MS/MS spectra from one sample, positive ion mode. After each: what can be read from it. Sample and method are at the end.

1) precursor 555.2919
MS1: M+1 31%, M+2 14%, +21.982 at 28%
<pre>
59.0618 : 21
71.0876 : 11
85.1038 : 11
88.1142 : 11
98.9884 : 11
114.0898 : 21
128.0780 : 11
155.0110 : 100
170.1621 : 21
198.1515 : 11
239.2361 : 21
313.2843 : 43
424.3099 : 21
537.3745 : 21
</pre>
Fragments with one fitting formula: 88.1142 C5H14N+, 71.0876 C5H11+, 59.0618 C2H7N2+. No formula scored well. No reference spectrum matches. It comes off at 234 s.

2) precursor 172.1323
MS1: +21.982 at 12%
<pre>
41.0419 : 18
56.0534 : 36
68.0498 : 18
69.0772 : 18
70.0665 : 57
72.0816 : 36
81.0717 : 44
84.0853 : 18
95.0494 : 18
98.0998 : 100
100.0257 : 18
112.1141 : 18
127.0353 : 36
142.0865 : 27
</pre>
Fragments with one fitting formula: 72.0816 C4H10N+. No formula scored well. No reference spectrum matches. It comes off at 234 s.

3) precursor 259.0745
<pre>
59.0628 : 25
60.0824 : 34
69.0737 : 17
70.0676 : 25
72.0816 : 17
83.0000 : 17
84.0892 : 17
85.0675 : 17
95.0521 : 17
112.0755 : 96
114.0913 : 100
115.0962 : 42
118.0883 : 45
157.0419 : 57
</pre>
Fragments with one fitting formula: 118.0883 C5H12NO2+, 72.0816 C4H10N+, 60.0824 C3H10N+. No formula scored well. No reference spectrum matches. It comes off at 235 s.

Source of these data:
Source: Haliotis discus hannai
Acquired on: ABI Sciex 5600 TripleTOF
Material: hepatopancreas
Treatment: 31 °C acute heat for 3 hours
Method: positive ion mode, HILIC
Acclimation: 30 °C for 62 days
This injection: chromatography: HILIC; Acquity UPLC BEH Amide (100 x 2.1mm, 1.7µm); heat exposure: group H exposure to 31°C for 3hours
Project: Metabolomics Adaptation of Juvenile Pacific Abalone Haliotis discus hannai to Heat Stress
